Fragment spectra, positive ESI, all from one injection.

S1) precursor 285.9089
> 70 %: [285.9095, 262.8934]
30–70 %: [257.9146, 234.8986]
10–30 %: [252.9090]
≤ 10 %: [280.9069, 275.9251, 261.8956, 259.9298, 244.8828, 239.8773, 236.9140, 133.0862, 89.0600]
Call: Reads as inorganic or metal-containing ion. Confidence 0.80. Collision energy 20.

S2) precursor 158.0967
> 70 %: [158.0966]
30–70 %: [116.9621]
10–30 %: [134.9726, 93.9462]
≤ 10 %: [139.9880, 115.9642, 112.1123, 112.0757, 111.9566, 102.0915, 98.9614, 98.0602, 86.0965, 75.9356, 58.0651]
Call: No formula scored well. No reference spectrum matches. Collision energy 20.

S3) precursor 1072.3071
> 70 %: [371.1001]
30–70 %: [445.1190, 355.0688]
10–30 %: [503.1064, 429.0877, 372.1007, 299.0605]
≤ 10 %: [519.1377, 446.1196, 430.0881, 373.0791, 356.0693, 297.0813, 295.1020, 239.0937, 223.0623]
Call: Reads as siloxane background ion. A better scan would help confirm this. Confidence 0.93. Collision energy 10.

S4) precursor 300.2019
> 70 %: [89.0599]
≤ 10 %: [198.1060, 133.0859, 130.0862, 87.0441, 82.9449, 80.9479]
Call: Likely Hexaethylene glycol, OCCOCCOCCOCCOCCOCCO or a close isomer (C12H26O7, [M+NH4]+). Likely class: Organooxygen compounds. A better scan would help confirm this. Confidence 0.81. Collision energy 50.
Structure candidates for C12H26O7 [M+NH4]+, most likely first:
- Hexaethylene glycol, OCCOCCOCCOCCOCCOCCO: 0.36
- not listed: 0.64
Peak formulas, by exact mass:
- 133.0859: C6H13O3+ loss of C6H17NO4
- 89.0599: C4H9O2+
- 87.0441: C4H7O2+

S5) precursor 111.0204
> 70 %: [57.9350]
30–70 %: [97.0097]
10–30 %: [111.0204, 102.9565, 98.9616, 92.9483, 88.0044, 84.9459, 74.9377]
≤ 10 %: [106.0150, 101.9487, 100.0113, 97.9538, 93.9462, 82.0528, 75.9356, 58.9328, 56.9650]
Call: Reads as inorganic or metal-containing ion. Confidence 0.80. Collision energy 40.

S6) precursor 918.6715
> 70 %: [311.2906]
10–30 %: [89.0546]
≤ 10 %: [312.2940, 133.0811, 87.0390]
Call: Best ion formula, uncertain: C46H96NO16+. A better scan would help confirm this. Much of the strong signal is not assigned to this ion. Collision energy 30.

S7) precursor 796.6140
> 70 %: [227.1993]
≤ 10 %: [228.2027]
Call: Best ion formula, uncertain: C42H86NO12+. A better scan would help confirm this. Collision energy 25.

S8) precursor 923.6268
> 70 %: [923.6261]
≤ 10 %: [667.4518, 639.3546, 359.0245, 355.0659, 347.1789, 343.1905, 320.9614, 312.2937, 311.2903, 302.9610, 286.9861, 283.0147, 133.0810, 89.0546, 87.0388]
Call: Best ion formula, uncertain: C46H92NaO16+. This ion alone may not settle the call. Collision energy 30.

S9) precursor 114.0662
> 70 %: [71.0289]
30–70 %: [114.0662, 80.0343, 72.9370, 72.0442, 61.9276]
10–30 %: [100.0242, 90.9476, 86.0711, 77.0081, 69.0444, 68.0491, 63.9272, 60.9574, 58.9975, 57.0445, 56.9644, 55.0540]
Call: Ion C4H8N3O+, likely [M+H]+ of C4H7N3O; structure open. Much of the strong signal is not assigned to this ion. Collision energy 50.

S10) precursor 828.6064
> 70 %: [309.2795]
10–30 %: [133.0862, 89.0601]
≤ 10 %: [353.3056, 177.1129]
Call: Tentatively CCCCCCCCC=CCCCCCCCC(=O)OCCOCCOCCOCCOCCOCCOCCOCCOCCOCCOCCOCCO or a related isomer (C42H82O14, [M+NH4]+). Confidence 0.64. Collision energy 20.
Structure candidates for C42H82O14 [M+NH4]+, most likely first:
- CCCCCCCCC=CCCCCCCCC(=O)OCCOCCOCCOCCOCCOCCOCCOCCOCCOCCOCCOCCO: 0.64
- not listed: 0.36
Peak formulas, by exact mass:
- 353.3056: C22H41O3+
- 309.2795: C20H37O2+
- 177.1129: C8H17O4+
- 133.0862: C6H13O3+
- 89.0601: C4H9O2+

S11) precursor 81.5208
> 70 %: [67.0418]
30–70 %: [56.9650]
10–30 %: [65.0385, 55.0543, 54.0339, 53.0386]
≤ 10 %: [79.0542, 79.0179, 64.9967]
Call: No formula scored well. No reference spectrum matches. Collision energy 20.

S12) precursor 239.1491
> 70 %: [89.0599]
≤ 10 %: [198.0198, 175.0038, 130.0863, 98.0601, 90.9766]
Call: [M+H]+ of C10H22O6; best candidate, uncertain: pentaethylene glycol, OCCOCCOCCOCCOCCO. Confidence 0.55. Collision energy 40.
Structure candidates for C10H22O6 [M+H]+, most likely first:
- pentaethylene glycol, OCCOCCOCCOCCOCCO: 0.55
- not listed: 0.45
Peak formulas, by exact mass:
- 89.0599: C4H9O2+ loss of C6H14O4

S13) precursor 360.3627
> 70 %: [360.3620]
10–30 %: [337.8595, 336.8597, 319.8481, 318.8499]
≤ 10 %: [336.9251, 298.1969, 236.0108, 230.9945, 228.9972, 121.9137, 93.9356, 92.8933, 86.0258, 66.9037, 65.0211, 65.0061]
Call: Ion formula C25H46N+; adduct and structure open. A better scan would help confirm this. Collision energy 10.

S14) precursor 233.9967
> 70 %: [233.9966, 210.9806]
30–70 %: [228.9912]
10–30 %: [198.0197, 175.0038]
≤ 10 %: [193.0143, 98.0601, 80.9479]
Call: Losses from the precursor: HCl to 198.0197. No formula scored well. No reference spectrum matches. Collision energy 30.

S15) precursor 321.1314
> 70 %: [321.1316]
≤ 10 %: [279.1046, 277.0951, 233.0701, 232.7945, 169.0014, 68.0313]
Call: Best ion formula, uncertain: C12H26KO7+. This ion alone may not settle the call. Collision energy 20.

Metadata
Study organism: Homo sapiens
Title: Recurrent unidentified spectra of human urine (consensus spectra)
